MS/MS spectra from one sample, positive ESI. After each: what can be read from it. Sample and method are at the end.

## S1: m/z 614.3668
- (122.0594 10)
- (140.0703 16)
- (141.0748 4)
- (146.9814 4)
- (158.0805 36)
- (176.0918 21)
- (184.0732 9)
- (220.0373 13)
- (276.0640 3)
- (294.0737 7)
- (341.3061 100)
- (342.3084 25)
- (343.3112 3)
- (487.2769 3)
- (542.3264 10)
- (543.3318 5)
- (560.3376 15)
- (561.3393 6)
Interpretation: Fragments with one fitting formula: 158.0805 C7H12NO3+, 140.0703 C7H10NO2+, 122.0594 C7H8NO+. Elutes at 7.6 min.

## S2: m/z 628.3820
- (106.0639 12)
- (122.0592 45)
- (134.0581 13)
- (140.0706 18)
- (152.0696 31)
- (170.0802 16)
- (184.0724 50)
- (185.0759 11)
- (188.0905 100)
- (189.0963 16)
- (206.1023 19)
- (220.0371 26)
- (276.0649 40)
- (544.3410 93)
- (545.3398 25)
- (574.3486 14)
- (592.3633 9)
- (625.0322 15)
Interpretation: Precursor loses 3 H2O to 574.3486. Fragments with one fitting formula: 140.0706 C7H10NO2+. Elutes at 7.6 min.

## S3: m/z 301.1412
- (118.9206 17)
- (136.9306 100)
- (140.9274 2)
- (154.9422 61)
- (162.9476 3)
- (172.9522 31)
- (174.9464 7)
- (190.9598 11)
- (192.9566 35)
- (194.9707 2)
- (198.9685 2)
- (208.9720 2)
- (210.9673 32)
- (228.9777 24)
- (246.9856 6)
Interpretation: Ion formula probably C16H22NaO4+. This ion alone may not settle the call. Much of the strong signal is not assigned to this ion. Elutes at 7.7 min.

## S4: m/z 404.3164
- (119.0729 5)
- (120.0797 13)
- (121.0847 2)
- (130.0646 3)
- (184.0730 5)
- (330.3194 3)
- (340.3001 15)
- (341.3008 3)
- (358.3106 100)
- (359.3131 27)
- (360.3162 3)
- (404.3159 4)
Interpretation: C25H42NO3+; most likely C25H41NO3 as [M+H]+. No structure assigned. (p = 0.87). Elutes at 7.7 min.
Peak assignments: m/z 120.0797 C8H10N+ | m/z 340.3001 C24H38N+ (loss of CH2O2 + H2O) | m/z 358.3106 C24H40NO+ (loss of CH2O2) | m/z 404.3159 C25H42NO3+ precursor

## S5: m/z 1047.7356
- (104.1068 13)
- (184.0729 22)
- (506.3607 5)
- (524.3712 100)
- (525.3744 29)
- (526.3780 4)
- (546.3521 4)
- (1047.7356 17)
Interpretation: Ion formula C52H109N2O14P2+; adduct and structure open. Much of the strong signal is not assigned to this ion. Elutes at 7.7 min.

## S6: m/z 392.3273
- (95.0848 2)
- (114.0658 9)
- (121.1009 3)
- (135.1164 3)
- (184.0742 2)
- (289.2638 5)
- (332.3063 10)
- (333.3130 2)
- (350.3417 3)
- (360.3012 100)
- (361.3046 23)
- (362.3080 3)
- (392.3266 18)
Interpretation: Precursor loses CH4O to 360.3012. Fragments with one fitting formula: 114.0658 C4H8N3O+. Ranked ion formulas (unconfirmed): C23H42N3O2+ (score 0.36, explains 64%). Elutes at 7.7 min.

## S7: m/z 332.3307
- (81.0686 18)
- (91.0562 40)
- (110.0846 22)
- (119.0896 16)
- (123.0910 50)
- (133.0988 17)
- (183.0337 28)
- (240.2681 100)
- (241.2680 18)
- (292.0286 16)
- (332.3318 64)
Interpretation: [M]+ of C23H42N; a weak lead is Benzyl-dimethyl-tetradecylammonium, CCCCCCCCCCCCCC[N+](C)(C)Cc1ccccc1 or something close to it. Much of the strong signal is not assigned to this ion. Elutes at 7.8 min.

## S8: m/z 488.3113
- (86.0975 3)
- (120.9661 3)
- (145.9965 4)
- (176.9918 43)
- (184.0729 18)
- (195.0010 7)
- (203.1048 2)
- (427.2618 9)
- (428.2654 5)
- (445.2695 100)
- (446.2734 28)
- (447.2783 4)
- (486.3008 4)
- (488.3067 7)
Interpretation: Probably LPE O-18:1, C23H48NO6P, as [M+Na]+. (p = 0.71). Elutes at 7.9 min.
Peak assignments: m/z 176.9918 C3H7NaO5P+ | m/z 445.2695 C21H43NaO6P+ (loss of C2H5N)

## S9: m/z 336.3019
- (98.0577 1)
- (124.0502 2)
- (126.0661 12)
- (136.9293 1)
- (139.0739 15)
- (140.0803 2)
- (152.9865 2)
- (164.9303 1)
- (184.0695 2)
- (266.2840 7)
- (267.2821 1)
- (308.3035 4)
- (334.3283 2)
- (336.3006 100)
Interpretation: Fragments with one fitting formula: 126.0661 C5H8N3O+, 124.0502 C5H6N3O+. Elutes at 7.9 min.

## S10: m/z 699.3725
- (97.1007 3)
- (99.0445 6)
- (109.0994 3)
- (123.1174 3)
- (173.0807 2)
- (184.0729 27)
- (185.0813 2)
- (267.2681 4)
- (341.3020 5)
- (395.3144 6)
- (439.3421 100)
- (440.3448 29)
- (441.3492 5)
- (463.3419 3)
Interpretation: A weak lead: PI 23:1;O, C32H59O14P, [M+H]+. (p = 0.79). Elutes at 7.9 min.
Peak assignments: m/z 99.0445 C5H7O2+ | m/z 267.2681 C18H35O+ | m/z 395.3144 C24H43O4+ | m/z 439.3421 C26H47O5+

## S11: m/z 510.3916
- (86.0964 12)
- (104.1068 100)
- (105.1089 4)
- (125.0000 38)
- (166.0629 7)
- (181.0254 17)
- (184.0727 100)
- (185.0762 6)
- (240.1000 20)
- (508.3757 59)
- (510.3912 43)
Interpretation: C26H57NO6P+; most likely C26H56NO6P as [M+H]+. No structure assigned. Class: Glycerophospholipids. (p = 0.98). Elutes at 7.9 min.
Peak assignments: m/z 86.0964 C5H12N+ | m/z 104.1068 C5H14NO+ | m/z 125.0000 C2H6O4P+ | m/z 166.0629 C5H13NO3P+ | m/z 181.0254 C5H10O5P+ | m/z 240.1000 C8H19NO5P+ | m/z 510.3912 C26H57NO6P+ precursor

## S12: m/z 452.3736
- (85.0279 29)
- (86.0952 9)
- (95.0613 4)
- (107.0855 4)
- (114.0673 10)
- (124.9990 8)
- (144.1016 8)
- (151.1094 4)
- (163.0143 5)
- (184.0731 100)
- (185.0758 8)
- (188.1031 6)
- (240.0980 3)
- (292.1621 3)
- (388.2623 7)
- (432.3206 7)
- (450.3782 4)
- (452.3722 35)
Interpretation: Fragments with one fitting formula: 144.1016 C7H14NO2+, 85.0279 C4H5O2+. Elutes at 7.9 min.

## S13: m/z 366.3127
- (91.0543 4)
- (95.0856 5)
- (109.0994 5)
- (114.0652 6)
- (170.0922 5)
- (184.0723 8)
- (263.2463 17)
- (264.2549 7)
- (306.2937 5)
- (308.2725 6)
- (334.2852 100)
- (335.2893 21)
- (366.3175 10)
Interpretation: Precursor loses CH4O to 334.2852. Fragments with one fitting formula: 170.0922 C7H12N3O2+. Elutes at 8.0 min.

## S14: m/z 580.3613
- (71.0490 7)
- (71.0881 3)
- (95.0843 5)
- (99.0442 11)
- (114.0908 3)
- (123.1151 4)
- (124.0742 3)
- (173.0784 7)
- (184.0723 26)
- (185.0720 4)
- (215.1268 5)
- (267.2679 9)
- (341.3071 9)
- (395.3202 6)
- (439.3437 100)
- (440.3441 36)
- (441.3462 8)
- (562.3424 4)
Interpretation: Fragments with one fitting formula: 99.0442 C5H7O2+, 71.0490 C4H7O+. Elutes at 8.0 min.

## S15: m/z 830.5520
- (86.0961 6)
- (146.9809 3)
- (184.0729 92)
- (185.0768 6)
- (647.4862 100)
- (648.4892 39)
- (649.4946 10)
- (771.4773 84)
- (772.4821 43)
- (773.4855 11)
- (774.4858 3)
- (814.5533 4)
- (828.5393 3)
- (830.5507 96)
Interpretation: Ion formula probably C42H82NNaO11P+. (p = 0.81). Elutes at 8.1 min.
Peak assignments: m/z 86.0961 C5H12N+ | m/z 771.4773 C39H73NaO11P+ (loss of C3H9N) | m/z 830.5507 C42H82NNaO11P+ precursor

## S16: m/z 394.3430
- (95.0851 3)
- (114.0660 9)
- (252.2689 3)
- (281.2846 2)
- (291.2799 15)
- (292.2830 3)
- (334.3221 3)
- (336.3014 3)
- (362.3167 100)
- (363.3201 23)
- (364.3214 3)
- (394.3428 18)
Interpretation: Precursor loses CH4O to 362.3167. Ranked ion formulas (unconfirmed): C23H44N3O2+ (score 0.75, explains 74%). Top candidate: [M+H]+ of C23H43N3O2. Assuming C23H44N3O2+: main product ions: 362.3167 C22H40N3O+, 291.2799 C19H35N2+, 114.0660 C4H8N3O+. Elutes at 8.3 min.

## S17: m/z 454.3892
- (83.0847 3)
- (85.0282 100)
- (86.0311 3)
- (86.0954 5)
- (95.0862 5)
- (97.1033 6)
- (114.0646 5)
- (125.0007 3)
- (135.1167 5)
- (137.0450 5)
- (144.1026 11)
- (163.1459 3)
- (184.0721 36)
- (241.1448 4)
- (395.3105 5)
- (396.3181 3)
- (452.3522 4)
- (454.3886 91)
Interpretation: Fragments with one fitting formula: 135.1167 C10H15+, 85.0282 C4H5O2+. Elutes at 8.4 min.

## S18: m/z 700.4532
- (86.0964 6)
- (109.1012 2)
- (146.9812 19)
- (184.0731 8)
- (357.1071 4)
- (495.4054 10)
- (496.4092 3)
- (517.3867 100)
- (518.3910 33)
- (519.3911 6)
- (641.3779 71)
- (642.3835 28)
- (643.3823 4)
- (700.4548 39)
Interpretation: C35H68NNaO9P+; most likely C35H68NO9P as [M+Na]+. No structure assigned. (p = 0.96). Elutes at 8.7 min.
Peak assignments: m/z 86.0964 C5H12N+ | m/z 146.9812 C2H5NaO4P+ | m/z 357.1071 C14H23NaO7P+ | m/z 641.3779 C32H59NaO9P+ (loss of C3H9N)

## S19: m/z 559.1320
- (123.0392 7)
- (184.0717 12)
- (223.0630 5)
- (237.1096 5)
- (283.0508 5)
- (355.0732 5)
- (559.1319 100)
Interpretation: Likely siloxane background ion. A better scan would help confirm this. (p = 0.93). Elutes at 9.1 min.

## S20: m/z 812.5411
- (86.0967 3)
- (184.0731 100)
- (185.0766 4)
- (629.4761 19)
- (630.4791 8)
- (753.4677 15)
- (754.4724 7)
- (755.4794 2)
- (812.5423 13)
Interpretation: Ion formula probably C42H80NNaO10P+. Class: Glycerophospholipids. (p = 0.62). Elutes at 9.1 min.
Peak assignments: m/z 753.4677 C39H71NaO10P+ (loss of C3H9N) | m/z 812.5423 C42H80NNaO10P+ precursor

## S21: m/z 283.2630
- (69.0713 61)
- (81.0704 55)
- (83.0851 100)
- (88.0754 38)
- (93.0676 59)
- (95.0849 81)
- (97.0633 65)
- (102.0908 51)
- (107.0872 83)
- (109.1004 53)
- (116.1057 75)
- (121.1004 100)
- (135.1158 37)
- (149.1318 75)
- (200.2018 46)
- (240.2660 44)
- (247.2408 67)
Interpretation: C18H35O2+; most likely C18H34O2 as [M+H]+. No structure assigned. (p = 0.74). Elutes at 9.2 min.
Peak assignments: m/z 81.0704 C6H9+ | m/z 83.0851 C6H11+ | m/z 95.0849 C7H11+ (loss of C11H24O2) | m/z 109.1004 C8H13+ (loss of C10H22O2) | m/z 121.1004 C9H13+ (loss of C9H22O2) | m/z 135.1158 C10H15+ (loss of C8H20O2) | m/z 149.1318 C11H17+ (loss of C7H18O2) | m/z 247.2408 C18H31+ (loss of 2 H2O)

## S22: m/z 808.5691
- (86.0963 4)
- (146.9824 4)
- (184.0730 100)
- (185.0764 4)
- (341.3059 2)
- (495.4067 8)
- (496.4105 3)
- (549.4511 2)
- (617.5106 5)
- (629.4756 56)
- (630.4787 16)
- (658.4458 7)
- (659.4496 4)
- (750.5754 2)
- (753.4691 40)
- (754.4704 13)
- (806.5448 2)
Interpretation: C42H83NO11P+; most likely C42H82NO11P as [M+H]+. No structure assigned. Class: Glycerophospholipids. (p = 0.73). Elutes at 9.2 min.
Peak assignments: m/z 659.4496 C32H68O11P+ (loss of C10H15N)
Structure candidates, most likely first: CCCCCCCCCCCCCCCC(=O)OCC(COP(=O)([O-])OCC[N+](C)(C)C)OC(=O)CCCCCCCC1OOC(CCCCCCCC)O1 as [M+H]+, p=0.45 | CCCCCCCCCCCCCCCC(=O)OCC(COP(=O)(O)OCC[N+](C)(C)C)OC(=O)CCCCCCCC1OOOC1CCCCCCCC as [M]+, p=0.03 | something else, p=0.52

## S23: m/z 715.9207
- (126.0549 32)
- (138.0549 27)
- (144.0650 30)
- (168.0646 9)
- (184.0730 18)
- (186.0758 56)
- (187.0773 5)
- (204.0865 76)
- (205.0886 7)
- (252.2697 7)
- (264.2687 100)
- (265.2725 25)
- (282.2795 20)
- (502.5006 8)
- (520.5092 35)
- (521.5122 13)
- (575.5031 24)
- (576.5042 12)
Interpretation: Fragments with one fitting formula: 144.0650 C6H10NO3+, 138.0549 C7H8NO2+, 126.0549 C6H8NO2+. Elutes at 9.3 min.

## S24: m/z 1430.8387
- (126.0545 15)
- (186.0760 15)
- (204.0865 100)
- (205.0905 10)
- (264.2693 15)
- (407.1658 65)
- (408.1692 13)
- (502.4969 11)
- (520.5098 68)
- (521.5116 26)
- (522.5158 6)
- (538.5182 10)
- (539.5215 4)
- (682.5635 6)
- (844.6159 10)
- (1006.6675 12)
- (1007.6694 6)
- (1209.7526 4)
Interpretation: [M+H]+ of C68H123N3O28; a weak lead is i-Forssman d18:1/16:0, CCCCCCCCCCCCCC=CC(O)C(COC1OC(CO)C(OC2OC(CO)C(O)C(OC3OC(CO)C(O)C(OC4OC(CO)C(O)C(OC5OC(CO)C(O)C(O)C5NC(C)=O)C4NC(C)=O)C3O)C2O)C(O)C1O)NC(=O)CCCCCCCCCCCCCCC or something close to it. (p = 0.53). Elutes at 9.3 min.
Peak assignments: m/z 126.0545 C6H8NO2+ | m/z 186.0760 C8H12NO4+ | m/z 204.0865 C8H14NO5+ | m/z 407.1658 C16H27N2O10+ | m/z 502.4969 C34H64NO+ | m/z 1006.6675 C52H96NO17+
Structure candidates for C68H123N3O28 [M+H]+, most likely first: Forssman d18:1/16:0, CCCCCCCCCCCCCC=CC(O)C(COC1OC(CO)C(OC2OC(CO)C(OC3OC(CO)C(O)C(OC4OC(CO)C(O)C(OC5OC(CO)C(O)C(O)C5NC(C)=O)C4NC(C)=O)C3O)C(O)C2O)C(O)C1O)NC(=O)CCCCCCCCCCCCCCC, p=0.19 | i-Forssman d18:1/16:0, CCCCCCCCCCCCCC=CC(O)C(COC1OC(CO)C(OC2OC(CO)C(O)C(OC3OC(CO)C(O)C(OC4OC(CO)C(O)C(OC5OC(CO)C(O)C(O)C5NC(C)=O)C4NC(C)=O)C3O)C2O)C(O)C1O)NC(=O)CCCCCCCCCCCCCCC, p=0.17 | CCCCCCCCCCCCCC=CC(O)C(COC1OC(CO)C(OC2OC(CO)C(OC3OC(CO)C(O)C(OC4OC(COC5OC(CO)C(O)C(O)C5NC(C)=O)C(O)C(O)C4NC(C)=O)C3O)C(O)C2O)C(O)C1O)NC(=O)CCCCCCCCCCCCCCC, p=0.04 | something else, p=0.60

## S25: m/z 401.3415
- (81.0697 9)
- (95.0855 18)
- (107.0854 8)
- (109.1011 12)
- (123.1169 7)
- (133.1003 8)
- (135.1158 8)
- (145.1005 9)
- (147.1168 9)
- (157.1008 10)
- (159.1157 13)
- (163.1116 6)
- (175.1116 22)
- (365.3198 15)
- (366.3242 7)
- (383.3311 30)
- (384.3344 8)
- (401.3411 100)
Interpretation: C27H45O2+; most likely C27H44O2 as [M+H]+. No structure assigned. (p = 0.88). Elutes at 9.6 min.
Peak assignments: m/z 81.0697 C6H9+ | m/z 95.0855 C7H11+ | m/z 107.0854 C8H11+ | m/z 109.1011 C8H13+ | m/z 123.1169 C9H15+ | m/z 133.1003 C10H13+ | m/z 135.1158 C10H15+ | m/z 145.1005 C11H13+ | m/z 147.1168 C11H15+ | m/z 157.1008 C12H13+ | m/z 159.1157 C12H15+ | m/z 163.1116 C11H15O+ | m/z 175.1116 C12H15O+ | m/z 365.3198 C27H41+ (loss of 2 H2O) | m/z 383.3311 C27H43O+ (loss of H2O) | m/z 401.3411 C27H45O2+ precursor
Structure candidates for C27H44O2 [M+H]+, most likely first: CC(C)CCCC(C)C1CCC2C3CC(O)C4=CC(=O)CCC4(C)C3CCC12C, p=0.15 | CC(C)CCCC(C)C1CCC2C3CCC45OC4C(=O)CCC5(C)C3CCC12C, p=0.08 | CC(C)CCCC(C)C1CCC2C3C(O)CC4=CCC(=O)CC4(C)C3CCC12C, p=0.07 | something else, p=0.70

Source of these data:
Source given for the study: food metagenome
MS platform: maXis
Preparation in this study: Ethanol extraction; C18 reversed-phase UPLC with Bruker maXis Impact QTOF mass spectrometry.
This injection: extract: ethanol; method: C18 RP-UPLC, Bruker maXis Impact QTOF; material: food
Study: ONR - Human Diet - QTOF
